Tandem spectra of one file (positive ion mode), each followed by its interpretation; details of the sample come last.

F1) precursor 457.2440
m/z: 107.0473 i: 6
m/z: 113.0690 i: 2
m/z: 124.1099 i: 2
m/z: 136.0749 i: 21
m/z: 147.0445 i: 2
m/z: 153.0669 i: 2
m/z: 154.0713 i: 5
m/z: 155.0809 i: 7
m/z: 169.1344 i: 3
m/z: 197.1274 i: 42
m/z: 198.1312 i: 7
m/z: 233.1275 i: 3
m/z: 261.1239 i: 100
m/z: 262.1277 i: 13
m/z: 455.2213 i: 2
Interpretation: [M+H]+ of C24H32N4O5; a weak lead is Mabetailiamide, CC(C)C1NC(=O)C2CCCN2C(=O)C(Cc2ccc(O)cc2)NC(=O)C2CCCN2C1=O or something close to it. Likely class: Carboxylic acids and derivatives. Retention 85 s.
Candidates for C24H32N4O5 [M+H]+, with the chance of each: Mabetailiamide, CC(C)C1NC(=O)C2CCCN2C(=O)C(Cc2ccc(O)cc2)NC(=O)C2CCCN2C1=O: 0.60 | not listed: 0.40
Peak assignments: m/z 261.1239 C14H17N2O3+ | m/z 197.1274 C10H17N2O2+ | m/z 155.0809 C7H11N2O2+ | m/z 154.0713 C4H12NO5+ | m/z 136.0749 C8H10NO+

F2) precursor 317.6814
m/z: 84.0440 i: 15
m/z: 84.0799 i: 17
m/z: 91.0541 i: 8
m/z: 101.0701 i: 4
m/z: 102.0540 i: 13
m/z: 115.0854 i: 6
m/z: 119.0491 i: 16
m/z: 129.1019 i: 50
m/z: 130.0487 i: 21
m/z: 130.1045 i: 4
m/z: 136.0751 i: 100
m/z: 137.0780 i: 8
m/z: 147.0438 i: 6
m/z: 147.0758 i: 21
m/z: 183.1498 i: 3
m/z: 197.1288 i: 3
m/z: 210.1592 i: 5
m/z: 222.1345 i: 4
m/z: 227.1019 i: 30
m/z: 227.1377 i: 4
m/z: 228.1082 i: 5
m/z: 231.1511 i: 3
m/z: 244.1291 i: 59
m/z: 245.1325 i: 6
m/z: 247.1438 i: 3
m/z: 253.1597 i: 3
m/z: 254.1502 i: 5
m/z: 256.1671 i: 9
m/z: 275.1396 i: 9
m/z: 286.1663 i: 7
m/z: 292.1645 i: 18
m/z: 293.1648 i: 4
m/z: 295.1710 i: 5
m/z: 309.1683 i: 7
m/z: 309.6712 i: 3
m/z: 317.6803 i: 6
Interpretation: Small ions: 115.0854 C5H11N2O+, 102.0540 C4H8NO2+, 91.0541 C7H7+, 84.0799 C5H10N+, 84.0440 C4H6NO+. Commonly read as 84.0799 (lysine or pipecolate immonium), 84.0440 (glutamate or glutamine fragment), though other structures fit. No formula scored well. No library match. Retention 87 s.

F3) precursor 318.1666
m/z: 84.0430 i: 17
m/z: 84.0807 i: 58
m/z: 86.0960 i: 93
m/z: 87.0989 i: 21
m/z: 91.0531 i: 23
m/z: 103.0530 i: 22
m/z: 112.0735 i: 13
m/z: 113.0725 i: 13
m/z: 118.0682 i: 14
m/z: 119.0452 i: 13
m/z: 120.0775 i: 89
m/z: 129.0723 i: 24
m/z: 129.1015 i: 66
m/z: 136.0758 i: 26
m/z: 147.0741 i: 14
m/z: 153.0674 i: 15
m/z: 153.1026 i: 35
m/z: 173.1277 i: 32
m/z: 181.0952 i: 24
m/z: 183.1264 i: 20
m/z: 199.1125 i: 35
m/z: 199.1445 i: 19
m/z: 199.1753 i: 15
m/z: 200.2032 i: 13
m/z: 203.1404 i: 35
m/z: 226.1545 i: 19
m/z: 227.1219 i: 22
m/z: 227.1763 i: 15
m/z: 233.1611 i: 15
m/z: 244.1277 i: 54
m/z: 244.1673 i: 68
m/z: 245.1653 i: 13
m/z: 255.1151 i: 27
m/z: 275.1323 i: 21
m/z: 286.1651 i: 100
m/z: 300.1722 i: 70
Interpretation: Tentative composition C13H24N3O6+. This scan alone may not settle the call. Retention 94 s.
Peak assignments: m/z 244.1277 C10H18N3O4+ (C3H6O2 lost) | m/z 227.1219 C7H19N2O6+ (C6H5N lost) | m/z 226.1545 C11H20N3O2+ (C2H4O4 lost) | m/z 203.1404 C12H17N3+• | m/z 199.1445 C10H19N2O2+ | m/z 181.0952 C9H13N2O2+ | m/z 173.1277 C8H17N2O2+ | m/z 153.1026 C8H13N2O+ | m/z 136.0758 C8H10NO+ | m/z 129.1015 C6H13N2O+ | m/z 119.0452 C3H7N2O3+ | m/z 103.0530 C8H7+ | m/z 91.0531 C7H7+ | m/z 86.0960 C5H12N+ | m/z 84.0807 C5H10N+ | m/z 84.0430 C4H6NO+

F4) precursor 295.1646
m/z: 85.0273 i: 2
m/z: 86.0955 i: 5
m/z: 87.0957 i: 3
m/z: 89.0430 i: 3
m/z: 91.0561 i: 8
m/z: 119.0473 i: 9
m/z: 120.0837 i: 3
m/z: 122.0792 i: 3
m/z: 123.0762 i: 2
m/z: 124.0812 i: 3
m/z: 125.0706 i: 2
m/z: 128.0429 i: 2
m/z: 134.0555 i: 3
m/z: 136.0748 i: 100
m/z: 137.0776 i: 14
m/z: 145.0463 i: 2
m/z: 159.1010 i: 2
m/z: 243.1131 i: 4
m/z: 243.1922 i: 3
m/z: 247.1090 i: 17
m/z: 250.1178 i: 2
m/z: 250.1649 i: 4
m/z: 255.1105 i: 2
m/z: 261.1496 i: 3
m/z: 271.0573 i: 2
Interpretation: [M+H]+ of C15H22N2O4; probably H-Tyr-Leu-OH, CC(C)CC(NC(=O)C(N)Cc1ccc(O)cc1)C(=O)O or a near isomer. Likely class: Carboxylic acids and derivatives. This scan alone may not settle the call. Retention 94 s.
Candidates for C15H22N2O4 [M+H]+, with the chance of each: H-Tyr-Ile-OH, CCC(C)C(NC(=O)C(N)Cc1ccc(O)cc1)C(=O)O: 0.06 | H-Tyr-Leu-OH, CC(C)CC(NC(=O)C(N)Cc1ccc(O)cc1)C(=O)O: 0.04 | not listed: 0.90
Peak assignments: m/z 243.1131 C14H15N2O2+ (CH8O2 lost) | m/z 136.0748 C8H10NO+ | m/z 86.0955 C5H12N+

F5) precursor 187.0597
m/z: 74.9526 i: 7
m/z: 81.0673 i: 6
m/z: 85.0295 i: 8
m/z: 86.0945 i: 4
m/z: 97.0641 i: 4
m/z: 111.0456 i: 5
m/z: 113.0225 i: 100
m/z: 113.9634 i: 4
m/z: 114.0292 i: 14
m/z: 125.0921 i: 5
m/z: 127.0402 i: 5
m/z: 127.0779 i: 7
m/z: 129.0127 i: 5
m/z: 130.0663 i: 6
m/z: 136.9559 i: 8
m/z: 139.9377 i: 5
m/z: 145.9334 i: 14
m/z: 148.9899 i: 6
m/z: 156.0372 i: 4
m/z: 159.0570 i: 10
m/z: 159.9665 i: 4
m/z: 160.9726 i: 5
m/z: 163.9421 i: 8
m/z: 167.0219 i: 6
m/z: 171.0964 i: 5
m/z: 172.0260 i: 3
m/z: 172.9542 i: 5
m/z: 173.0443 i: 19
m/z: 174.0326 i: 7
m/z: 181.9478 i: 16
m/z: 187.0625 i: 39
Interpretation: C8H11O5+; most likely C8H10O5 as [M+H]+. No structure assigned. Retention 94 s.
Peak assignments: m/z 173.0443 C7H9O5+ (CH2 lost) | m/z 113.0225 C5H5O3+ (C3H6O2 lost) | m/z 97.0641 C6H9O+ (C2H2O4 lost)

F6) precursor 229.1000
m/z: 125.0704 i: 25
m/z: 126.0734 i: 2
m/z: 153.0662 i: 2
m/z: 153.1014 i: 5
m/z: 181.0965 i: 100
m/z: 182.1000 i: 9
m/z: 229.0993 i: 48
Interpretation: [M+H]+ of C10H16N2O2S; a weak lead is cyclo(methionylpropyl), CSCCC1NC(=O)C2CCCN2C1=O or something close to it. Retention 100 s.
Candidates for C10H16N2O2S [M+H]+, with the chance of each: cyclo(methionylpropyl), CSCCC1NC(=O)C2CCCN2C1=O: 0.60 | not listed: 0.40
Peak assignments: m/z 229.0993 C10H17N2O2S+ (precursor) | m/z 181.0965 C9H13N2O2+ (CH4S lost) | m/z 153.1014 C8H13N2O+ (C2H4OS lost) | m/z 125.0704 C6H9N2O+

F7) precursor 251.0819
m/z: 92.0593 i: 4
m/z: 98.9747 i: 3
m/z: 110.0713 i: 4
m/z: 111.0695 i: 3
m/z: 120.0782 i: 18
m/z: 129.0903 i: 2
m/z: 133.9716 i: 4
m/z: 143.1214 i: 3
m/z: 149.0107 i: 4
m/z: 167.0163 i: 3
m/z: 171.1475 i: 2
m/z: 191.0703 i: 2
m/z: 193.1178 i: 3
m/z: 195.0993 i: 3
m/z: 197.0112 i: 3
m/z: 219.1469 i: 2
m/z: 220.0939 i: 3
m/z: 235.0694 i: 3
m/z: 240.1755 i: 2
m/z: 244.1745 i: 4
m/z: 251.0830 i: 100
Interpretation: Tentative composition C10H16N2NaO2S+. Another ion of the same compound would help confirm this. Retention 101 s.

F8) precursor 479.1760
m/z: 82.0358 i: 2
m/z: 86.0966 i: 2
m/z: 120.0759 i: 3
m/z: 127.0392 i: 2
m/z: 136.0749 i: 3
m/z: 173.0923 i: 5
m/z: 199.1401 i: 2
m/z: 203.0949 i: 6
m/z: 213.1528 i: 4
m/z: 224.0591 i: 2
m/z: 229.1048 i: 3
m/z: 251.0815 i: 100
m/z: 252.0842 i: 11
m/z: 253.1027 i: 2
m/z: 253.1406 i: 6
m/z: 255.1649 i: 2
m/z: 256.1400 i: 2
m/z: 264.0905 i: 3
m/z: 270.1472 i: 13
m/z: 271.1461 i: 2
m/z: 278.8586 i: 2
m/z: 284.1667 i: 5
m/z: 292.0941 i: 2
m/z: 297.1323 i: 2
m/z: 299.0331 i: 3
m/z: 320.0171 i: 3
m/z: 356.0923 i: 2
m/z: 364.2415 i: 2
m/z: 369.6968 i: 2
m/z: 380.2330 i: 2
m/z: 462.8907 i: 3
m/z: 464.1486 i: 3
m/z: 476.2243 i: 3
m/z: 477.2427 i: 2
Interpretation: [2M+Na]+ of C10H16N2O2S; a weak lead is cyclo(methionylpropyl), CSCCC1NC(=O)C2CCCN2C1=O or something close to it. Another ion of the same compound would help confirm this. Retention 101 s.
Peak assignments: m/z 284.1667 C15H26NO2S+ | m/z 203.0949 C7H15N4OS+

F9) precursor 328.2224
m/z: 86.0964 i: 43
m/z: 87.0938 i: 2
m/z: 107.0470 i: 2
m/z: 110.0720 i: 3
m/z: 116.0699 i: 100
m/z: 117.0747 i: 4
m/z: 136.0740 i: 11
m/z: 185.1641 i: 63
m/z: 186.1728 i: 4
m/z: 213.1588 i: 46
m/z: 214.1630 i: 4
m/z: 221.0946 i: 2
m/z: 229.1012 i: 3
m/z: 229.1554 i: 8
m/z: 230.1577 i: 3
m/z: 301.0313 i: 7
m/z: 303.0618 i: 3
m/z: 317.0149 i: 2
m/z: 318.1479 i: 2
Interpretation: [M+H]+ of C16H29N3O4; a weak lead is Leu-Val-Pro, CC(C)CC(N)C(=O)NC(C(=O)N1CCCC1C(=O)O)C(C)C or something close to it. Likely class: Carboxylic acids and derivatives. Retention 102 s.
Candidates for C16H29N3O4 [M+H]+, with the chance of each: Ile-Val-Pro, CCC(C)C(N)C(=O)NC(C(=O)N1CCCC1C(=O)O)C(C)C: 0.10 | Val-Ile-Pro, CCC(C)C(NC(=O)C(N)C(C)C)C(=O)N1CCCC1C(=O)O: 0.08 | Leu-Val-Pro, CC(C)CC(N)C(=O)NC(C(=O)N1CCCC1C(=O)O)C(C)C: 0.06 | Val-Leu-Pro, CC(C)CC(NC(=O)C(N)C(C)C)C(=O)N1CCCC1C(=O)O: 0.04 | not listed: 0.72
Peak assignments: m/z 229.1554 C11H21N2O3+ (C5H9NO lost) | m/z 213.1588 C11H21N2O2+ | m/z 185.1641 C10H21N2O+ | m/z 136.0740 C8H10NO+ | m/z 116.0699 C5H10NO2+ | m/z 86.0964 C5H12N+

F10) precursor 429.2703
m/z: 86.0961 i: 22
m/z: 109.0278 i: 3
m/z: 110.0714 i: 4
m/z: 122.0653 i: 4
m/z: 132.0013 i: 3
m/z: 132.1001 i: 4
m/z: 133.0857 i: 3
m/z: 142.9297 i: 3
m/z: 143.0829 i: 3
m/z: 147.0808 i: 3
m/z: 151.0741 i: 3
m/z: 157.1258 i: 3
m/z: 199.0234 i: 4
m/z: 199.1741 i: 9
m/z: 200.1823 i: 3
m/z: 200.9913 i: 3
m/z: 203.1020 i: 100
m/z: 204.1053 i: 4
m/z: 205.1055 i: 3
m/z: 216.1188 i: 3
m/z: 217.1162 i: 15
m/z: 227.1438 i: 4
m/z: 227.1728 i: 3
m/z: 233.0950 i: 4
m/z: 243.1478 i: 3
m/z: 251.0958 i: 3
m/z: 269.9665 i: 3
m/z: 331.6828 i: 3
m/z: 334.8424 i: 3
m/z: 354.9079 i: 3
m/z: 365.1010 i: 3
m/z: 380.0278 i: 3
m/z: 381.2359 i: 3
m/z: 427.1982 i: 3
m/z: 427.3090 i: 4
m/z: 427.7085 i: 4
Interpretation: Tentative composition C20H37N4O6+. Retention 105 s.
Peak assignments: m/z 217.1162 C9H17N2O4+ | m/z 203.1020 C8H15N2O4+ | m/z 110.0714 C5H8N3+ | m/z 86.0961 C5H12N+

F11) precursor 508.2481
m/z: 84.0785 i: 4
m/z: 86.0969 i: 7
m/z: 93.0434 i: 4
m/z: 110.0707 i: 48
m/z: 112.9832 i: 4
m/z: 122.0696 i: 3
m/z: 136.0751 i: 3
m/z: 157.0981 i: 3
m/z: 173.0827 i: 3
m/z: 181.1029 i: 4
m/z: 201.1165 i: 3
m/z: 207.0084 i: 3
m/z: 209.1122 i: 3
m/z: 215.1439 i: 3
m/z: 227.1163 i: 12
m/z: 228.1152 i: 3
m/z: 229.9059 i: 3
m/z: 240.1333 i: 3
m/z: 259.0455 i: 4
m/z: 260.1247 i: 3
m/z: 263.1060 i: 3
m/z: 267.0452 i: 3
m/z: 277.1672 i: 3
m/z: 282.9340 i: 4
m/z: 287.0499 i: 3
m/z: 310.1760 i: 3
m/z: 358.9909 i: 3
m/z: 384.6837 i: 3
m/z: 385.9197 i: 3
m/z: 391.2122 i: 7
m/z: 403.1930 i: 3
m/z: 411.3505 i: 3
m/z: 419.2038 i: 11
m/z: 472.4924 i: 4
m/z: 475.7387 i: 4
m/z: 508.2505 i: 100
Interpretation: C22H34N7O7+; most likely C22H33N7O7 as [M+H]+. No structure assigned. This scan alone may not settle the call. Retention 107 s.
Peak assignments: m/z 508.2505 C22H34N7O7+ (precursor) | m/z 419.2038 C19H27N6O5+ (C3H7NO2 lost) | m/z 391.2122 C21H25N7O+• | m/z 277.1672 C19H21N2+ | m/z 267.0452 C8H7N6O5+ | m/z 259.0455 C11H7N4O4+ | m/z 240.1333 C11H18N3O3+ | m/z 227.1163 C14H15N2O+ | m/z 136.0751 C8H10NO+ | m/z 122.0696 C6H8N3+ | m/z 110.0707 C5H8N3+ | m/z 93.0434 C5H5N2+ | m/z 86.0969 C5H12N+

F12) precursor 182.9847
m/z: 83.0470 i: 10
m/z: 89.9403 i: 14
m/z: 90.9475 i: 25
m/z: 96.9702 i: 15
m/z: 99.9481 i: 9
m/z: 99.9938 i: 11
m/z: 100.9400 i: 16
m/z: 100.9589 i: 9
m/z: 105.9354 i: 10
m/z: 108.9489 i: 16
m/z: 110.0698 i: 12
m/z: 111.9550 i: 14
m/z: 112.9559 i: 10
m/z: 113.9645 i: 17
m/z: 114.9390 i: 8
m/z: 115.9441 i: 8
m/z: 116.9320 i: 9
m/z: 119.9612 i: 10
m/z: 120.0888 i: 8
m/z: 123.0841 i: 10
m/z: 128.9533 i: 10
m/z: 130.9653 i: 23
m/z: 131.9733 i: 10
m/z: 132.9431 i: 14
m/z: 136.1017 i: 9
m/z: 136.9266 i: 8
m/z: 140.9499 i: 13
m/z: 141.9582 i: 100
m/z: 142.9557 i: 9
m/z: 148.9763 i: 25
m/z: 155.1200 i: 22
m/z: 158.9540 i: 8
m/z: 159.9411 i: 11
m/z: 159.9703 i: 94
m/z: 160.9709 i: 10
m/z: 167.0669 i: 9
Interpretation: Likely inorganic or metal-containing ion. This scan alone may not settle the call. Retention 110 s.

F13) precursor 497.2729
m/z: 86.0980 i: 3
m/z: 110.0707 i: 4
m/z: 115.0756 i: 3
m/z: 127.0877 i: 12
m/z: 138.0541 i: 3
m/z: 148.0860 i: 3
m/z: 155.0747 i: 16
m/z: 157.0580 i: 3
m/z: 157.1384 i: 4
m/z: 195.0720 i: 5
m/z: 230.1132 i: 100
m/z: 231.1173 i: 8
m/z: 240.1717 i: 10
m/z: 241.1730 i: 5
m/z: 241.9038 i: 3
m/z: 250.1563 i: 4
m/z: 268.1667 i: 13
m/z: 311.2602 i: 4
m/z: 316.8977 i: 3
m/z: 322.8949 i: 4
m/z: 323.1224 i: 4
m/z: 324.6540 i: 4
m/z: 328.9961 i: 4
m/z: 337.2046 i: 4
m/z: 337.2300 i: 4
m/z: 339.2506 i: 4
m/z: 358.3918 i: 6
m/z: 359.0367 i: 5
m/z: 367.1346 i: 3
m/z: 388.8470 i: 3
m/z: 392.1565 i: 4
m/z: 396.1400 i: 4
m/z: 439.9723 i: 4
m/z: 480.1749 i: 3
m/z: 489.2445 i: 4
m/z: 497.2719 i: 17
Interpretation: C22H37N6O7+; most likely C22H36N6O7 as [M+H]+. No structure assigned. Likely class: Polypeptides. This scan alone may not settle the call. Retention 110 s.
Candidates for C22H36N6O7 [M+H]+, with the chance of each: CCC(C)C(NC(=O)C1CCCN1C(=O)CN)C(=O)N1CCCC1C(=O)NC(CC(N)=O)C(=O)O: 0.19 | CCC(C)C(NC(=O)CNC(=O)C1CCCN1)C(=O)N1CCCC1C(=O)NC(CC(N)=O)C(=O)O (in silico): 0.03 | not listed: 0.78
Peak assignments: m/z 497.2719 C22H37N6O7+ (precursor) | m/z 337.2046 C13H29N4O6+ | m/z 323.1224 C15H19N2O6+ | m/z 230.1132 C9H16N3O4+ | m/z 195.0720 C4H11N4O5+

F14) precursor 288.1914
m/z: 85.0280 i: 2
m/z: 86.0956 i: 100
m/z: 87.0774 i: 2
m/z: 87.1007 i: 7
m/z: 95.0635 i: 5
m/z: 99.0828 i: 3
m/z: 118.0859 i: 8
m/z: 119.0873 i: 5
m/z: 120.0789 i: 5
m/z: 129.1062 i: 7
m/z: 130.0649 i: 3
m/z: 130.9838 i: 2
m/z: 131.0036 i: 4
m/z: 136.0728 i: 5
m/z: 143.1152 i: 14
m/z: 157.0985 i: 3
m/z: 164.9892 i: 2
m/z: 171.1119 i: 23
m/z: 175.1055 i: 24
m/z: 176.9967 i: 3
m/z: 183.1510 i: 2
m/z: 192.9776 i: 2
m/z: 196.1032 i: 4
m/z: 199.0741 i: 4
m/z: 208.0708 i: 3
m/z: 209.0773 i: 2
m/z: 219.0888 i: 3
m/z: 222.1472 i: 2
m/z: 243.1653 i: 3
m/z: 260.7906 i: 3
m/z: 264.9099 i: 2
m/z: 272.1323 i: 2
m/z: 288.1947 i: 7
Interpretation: C13H26N3O4+; most likely C13H25N3O4 as [M+H]+. No structure assigned. This scan alone may not settle the call. Retention 113 s.
Candidates for C13H25N3O4 [M+H]+, with the chance of each: Gly-Val-Ile, CCC(C)C(NC(=O)C(NC(=O)CN)C(C)C)C(=O)O: 0.11 | Gly-Val-Leu, CC(C)CC(NC(=O)C(NC(=O)CN)C(C)C)C(=O)O: 0.06 | Gly-Ile-Val, CCC(C)C(NC(=O)CN)C(=O)NC(C(=O)O)C(C)C: 0.04 | not listed: 0.79
Peak assignments: m/z 171.1119 C8H15N2O2+ | m/z 118.0859 C5H12NO2+ | m/z 86.0956 C5H12N+

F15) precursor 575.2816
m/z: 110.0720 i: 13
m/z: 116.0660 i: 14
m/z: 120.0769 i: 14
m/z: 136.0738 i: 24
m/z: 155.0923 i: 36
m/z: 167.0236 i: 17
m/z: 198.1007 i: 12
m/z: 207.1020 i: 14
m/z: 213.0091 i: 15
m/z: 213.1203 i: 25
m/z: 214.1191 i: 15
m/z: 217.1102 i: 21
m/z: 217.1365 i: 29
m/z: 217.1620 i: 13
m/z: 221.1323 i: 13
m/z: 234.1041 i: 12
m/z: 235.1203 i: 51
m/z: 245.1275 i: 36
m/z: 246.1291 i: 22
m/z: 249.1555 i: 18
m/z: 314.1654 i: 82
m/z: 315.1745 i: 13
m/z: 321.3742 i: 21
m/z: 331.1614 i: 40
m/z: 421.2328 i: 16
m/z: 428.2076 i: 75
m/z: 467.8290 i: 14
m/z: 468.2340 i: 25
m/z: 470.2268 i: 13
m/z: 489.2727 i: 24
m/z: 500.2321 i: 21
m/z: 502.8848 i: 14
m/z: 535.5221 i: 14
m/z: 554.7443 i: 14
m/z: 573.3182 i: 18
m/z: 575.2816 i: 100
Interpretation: Tentative composition C27H39N6O8+. This scan alone may not settle the call. Retention 113 s.
Candidates for C27H38N6O8 [M+H]+, with the chance of each: NC(=O)CCC(NC(=O)C1CCCN1C(=O)C1CCCN1C(=O)C(N)Cc1ccccc1)C(=O)NC(CO)C(=O)O: 0.21 | not listed: 0.79
Peak assignments: m/z 575.2816 C27H39N6O8+ (precursor) | m/z 500.2321 C24H32N6O6+• | m/z 470.2268 C25H32N3O6+ | m/z 468.2340 C22H34N3O8+ | m/z 249.1555 C9H21N4O4+ | m/z 245.1275 C14H17N2O2+ | m/z 235.1203 C16H15N2+ | m/z 234.1041 C17H14O+• | m/z 221.1323 C17H17+ | m/z 217.1102 C13H15NO2+• | m/z 213.1203 C8H15N5O2+• | m/z 207.1020 C12H15O3+ | m/z 198.1007 C12H12N3+ | m/z 155.0923 C6H11N4O+ | m/z 120.0769 C3H10N3O2+

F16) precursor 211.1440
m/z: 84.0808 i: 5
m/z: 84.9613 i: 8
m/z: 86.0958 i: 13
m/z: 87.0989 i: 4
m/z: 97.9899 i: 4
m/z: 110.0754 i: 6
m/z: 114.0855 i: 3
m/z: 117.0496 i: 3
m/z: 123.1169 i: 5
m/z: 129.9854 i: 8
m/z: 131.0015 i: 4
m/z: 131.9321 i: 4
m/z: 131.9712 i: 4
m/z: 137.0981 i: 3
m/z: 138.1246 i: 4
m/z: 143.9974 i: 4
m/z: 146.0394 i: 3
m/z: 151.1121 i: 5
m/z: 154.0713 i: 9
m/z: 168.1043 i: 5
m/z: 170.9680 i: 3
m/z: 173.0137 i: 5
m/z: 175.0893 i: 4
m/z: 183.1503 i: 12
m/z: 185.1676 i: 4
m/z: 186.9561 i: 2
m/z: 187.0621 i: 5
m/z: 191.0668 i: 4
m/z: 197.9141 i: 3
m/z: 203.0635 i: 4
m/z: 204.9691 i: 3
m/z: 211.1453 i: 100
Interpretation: Small ions: 151.1121 C10H15O+, 123.1169 C9H15+, 86.0958 C5H12N+, 84.0808 C5H10N+. Commonly read as 86.0958 (leucine or isoleucine immonium), 84.0808 (lysine or pipecolate immonium), though other structures fit. No formula scored well. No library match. Retention 117 s.

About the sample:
Species named by the depositors: Homo sapiens
Mass spectrometer: maXis
Preparation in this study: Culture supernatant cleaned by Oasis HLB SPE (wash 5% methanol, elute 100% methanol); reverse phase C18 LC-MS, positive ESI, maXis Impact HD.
Sample: material: culture supernatant; setting: anaerobic; medium: tryptic soy broth; method: C18 reverse phase, positive ESI, maXis Impact HD; strain: Gardnerella vaginalis JCP8017A; extract: SPE, 100% methanol elution
Data set: HMP cultures full set
Tags: bacteria, cultures, gut
